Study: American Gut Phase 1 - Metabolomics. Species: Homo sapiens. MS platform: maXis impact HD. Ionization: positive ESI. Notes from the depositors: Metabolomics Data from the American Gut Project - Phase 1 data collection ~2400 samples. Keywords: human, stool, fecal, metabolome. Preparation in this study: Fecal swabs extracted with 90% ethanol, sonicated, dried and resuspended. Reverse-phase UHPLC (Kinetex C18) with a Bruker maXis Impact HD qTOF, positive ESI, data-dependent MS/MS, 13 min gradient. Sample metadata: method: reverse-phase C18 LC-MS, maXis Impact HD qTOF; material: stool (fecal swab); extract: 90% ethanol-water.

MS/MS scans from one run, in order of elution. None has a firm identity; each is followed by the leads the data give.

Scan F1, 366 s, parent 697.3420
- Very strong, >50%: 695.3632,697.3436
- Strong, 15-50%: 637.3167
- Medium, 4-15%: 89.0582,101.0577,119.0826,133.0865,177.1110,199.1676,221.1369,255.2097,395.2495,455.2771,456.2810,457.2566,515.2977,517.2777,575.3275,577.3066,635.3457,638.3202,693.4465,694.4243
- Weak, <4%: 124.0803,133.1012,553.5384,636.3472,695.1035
Ion formula probably C33H54NaO14+. A better scan would help confirm this.

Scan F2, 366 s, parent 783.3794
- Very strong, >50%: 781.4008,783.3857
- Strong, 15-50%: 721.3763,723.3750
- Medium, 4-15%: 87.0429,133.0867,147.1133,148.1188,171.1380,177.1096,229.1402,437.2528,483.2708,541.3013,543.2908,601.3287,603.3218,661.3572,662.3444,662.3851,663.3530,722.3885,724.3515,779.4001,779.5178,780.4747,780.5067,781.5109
Small ions: 171.1380 C10H19O2+, 87.0429 C4H7O2+.

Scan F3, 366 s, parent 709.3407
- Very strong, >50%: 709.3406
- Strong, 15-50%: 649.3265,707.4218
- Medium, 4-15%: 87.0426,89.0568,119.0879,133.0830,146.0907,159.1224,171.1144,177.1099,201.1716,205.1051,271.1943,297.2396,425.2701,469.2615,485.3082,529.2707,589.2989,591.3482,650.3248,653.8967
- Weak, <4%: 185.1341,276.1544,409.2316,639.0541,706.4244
Ion formula probably C34H54NaO14+. A better scan would help confirm this.

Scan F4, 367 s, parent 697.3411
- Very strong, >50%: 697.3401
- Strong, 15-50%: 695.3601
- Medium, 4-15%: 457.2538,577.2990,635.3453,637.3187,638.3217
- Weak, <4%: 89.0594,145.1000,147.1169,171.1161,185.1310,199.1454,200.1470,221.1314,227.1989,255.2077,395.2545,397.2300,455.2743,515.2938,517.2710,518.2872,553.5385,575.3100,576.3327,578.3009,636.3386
Ion formula probably C33H54NaO14+. A better scan would help confirm this.

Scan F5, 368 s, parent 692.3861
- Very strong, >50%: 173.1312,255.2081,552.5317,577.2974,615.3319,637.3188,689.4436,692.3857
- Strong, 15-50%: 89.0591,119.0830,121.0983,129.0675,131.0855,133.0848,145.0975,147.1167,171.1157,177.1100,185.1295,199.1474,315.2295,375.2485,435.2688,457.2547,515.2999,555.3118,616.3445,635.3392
Ion formula probably C33H58NO14+. A better scan would help confirm this.

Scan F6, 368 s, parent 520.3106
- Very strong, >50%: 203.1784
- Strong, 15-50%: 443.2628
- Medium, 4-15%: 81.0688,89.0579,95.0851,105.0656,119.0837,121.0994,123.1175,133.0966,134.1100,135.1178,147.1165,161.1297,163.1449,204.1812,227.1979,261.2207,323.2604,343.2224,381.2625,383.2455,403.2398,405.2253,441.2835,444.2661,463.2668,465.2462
Ion formula probably C25H46NO10+. (p = 0.70).
Peak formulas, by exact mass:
- m/z 81.0688 C6H9+
- m/z 95.0851 C7H11+
- m/z 123.1175 C9H15+
- m/z 147.1165 C11H15+
- m/z 203.1784 C15H23+
- m/z 261.2207 C18H29O+
- m/z 381.2625 C22H37O5+ loss of C3H9NO5
- m/z 405.2253 C23H33O6+ loss of C2H13NO4
- m/z 441.2835 C24H41O7+ loss of CH5NO3
- m/z 443.2628 C23H39O8+ loss of C2H7NO2

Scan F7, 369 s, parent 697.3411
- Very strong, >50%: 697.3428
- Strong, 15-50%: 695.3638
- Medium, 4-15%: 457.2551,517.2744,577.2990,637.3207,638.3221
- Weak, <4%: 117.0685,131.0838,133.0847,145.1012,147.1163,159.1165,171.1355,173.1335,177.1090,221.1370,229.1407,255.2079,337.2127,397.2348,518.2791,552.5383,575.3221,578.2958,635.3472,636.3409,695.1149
Ion formula probably C33H54NaO14+. A better scan would help confirm this. (p = 0.70).
Peak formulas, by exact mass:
- m/z 145.1012 C11H13+
- m/z 147.1163 C11H15+
- m/z 159.1165 C12H15+
- m/z 221.1370 C10H21O5+
- m/z 229.1407 C10H22NaO4+
- m/z 337.2127 C21H30NaO2+
- m/z 397.2348 C23H34NaO4+
- m/z 457.2551 C25H38NaO6+
- m/z 517.2744 C27H42NaO8+ loss of C6H12O6
- m/z 575.3221 C32H47O9+ loss of CH7NaO5
- m/z 697.3428 C33H54NaO14+ (precursor)

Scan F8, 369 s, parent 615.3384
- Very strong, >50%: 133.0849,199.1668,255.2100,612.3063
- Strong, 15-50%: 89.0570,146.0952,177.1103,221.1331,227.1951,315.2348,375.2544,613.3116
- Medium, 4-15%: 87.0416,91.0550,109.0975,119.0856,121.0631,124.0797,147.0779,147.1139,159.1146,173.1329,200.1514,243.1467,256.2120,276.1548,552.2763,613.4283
Small ions: 173.1329 C13H17+, 119.0856 C9H11+, 91.0550 C7H7+.

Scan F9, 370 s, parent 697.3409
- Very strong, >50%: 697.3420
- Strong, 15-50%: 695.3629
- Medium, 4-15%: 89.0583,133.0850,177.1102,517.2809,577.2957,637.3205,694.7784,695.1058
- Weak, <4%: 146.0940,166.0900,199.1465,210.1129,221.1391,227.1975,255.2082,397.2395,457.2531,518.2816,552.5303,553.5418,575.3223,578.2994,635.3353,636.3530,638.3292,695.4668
Ion formula probably C33H54NaO14+. A better scan would help confirm this.

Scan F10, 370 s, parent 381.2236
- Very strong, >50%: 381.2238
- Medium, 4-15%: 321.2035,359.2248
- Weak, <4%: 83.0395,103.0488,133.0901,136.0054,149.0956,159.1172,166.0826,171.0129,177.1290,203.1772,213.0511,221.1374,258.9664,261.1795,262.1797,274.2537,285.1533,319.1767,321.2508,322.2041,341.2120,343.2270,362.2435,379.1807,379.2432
Ion formula probably C19H34NaO6+. A better scan would help confirm this.

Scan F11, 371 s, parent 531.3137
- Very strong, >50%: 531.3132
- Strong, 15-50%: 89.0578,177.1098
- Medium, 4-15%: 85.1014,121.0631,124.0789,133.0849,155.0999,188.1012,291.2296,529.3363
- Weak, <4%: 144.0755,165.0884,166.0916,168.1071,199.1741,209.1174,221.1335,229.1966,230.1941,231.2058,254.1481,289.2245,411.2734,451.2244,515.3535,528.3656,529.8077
Ion formula probably C27H47O10+. A better scan would help confirm this.

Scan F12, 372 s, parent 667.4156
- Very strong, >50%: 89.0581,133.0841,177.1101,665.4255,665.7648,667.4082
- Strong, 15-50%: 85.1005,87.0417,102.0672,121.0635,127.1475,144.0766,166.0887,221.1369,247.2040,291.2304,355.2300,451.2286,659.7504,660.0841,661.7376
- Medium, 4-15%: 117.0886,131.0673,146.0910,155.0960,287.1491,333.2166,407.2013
Small ions: 127.1475 C9H19+, 85.1005 C6H13+.

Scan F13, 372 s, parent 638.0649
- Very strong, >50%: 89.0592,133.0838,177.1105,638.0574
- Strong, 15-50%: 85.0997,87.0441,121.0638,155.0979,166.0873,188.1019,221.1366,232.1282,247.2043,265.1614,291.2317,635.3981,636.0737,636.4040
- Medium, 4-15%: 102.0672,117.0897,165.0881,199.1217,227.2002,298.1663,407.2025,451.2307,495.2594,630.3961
Small ions: 89.0592 C4H9O2+, 87.0441 C4H7O2+. Possible markers: 89.0592 (polyethylene glycol unit).

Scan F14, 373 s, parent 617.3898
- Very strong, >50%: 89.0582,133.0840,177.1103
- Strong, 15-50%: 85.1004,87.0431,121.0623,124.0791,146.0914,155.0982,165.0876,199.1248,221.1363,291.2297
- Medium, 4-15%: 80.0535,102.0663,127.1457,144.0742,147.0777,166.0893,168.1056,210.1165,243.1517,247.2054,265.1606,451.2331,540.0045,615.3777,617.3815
Small ions: 146.0914 C5H12N3O2+, 87.0431 C4H7O2+, 85.1004 C6H13+.

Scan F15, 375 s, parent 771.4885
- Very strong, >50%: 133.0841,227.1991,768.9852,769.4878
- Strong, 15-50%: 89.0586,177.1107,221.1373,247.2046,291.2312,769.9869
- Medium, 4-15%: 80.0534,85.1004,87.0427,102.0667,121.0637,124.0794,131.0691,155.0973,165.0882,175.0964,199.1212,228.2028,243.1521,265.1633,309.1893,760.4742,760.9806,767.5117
Ion formula probably C39H72NaO13+. A better scan would help confirm this.

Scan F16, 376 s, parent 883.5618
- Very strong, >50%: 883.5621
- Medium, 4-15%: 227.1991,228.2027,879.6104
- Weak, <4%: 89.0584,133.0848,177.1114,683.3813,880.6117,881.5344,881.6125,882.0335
[M+Na]+ of C42H84O17; a weak lead is CCCCCCCCCCCC(=O)OCCOCCOCCOCCOCCOCCOCCOCCOCCOCCOCCOCCOCCOCCOCCO or something close to it.

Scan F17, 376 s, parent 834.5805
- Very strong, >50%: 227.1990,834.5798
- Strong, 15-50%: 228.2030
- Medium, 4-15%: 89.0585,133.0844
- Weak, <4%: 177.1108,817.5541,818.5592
[M+NH4]+ of C40H80O16; probably CCCCCCCCCCCC(=O)OCCOCCOCCOCCOCCOCCOCCOCCOCCOCCOCCOCCOCCOCCO or a near isomer. (p = 0.76).
Peak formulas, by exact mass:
- m/z 227.1990 C14H27O2+
- m/z 834.5798 C40H84NO16+ (precursor)
Possible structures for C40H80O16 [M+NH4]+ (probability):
- CCCCCCCCCCCC(=O)OCCOCCOCCOCCOCCOCCOCCOCCOCCOCCOCCOCCOCCOCCO (0.76)
- none of these (0.24)

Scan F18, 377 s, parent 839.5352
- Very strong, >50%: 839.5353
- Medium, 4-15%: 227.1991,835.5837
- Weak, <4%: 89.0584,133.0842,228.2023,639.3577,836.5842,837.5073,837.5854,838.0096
Ion formula probably C40H80NaO16+.

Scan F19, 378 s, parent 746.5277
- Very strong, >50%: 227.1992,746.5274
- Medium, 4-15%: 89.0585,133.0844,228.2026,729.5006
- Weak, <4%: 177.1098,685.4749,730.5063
[M+NH4]+ of C36H72O14; probably CCCCCCCCCCCC(=O)OCCOCCOCCOCCOCCOCCOCCOCCOCCOCCOCCOCCO or a near isomer. (p = 0.72).
Peak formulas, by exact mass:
- m/z 227.1992 C14H27O2+
- m/z 729.5006 C36H73O14+ loss of NH3
- m/z 746.5274 C36H76NO14+ (precursor)
Possible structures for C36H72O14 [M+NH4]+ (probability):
- CCCCCCCCCCCC(=O)OCCOCCOCCOCCOCCOCCOCCOCCOCCOCCOCCOCCO (0.72)
- none of these (0.28)
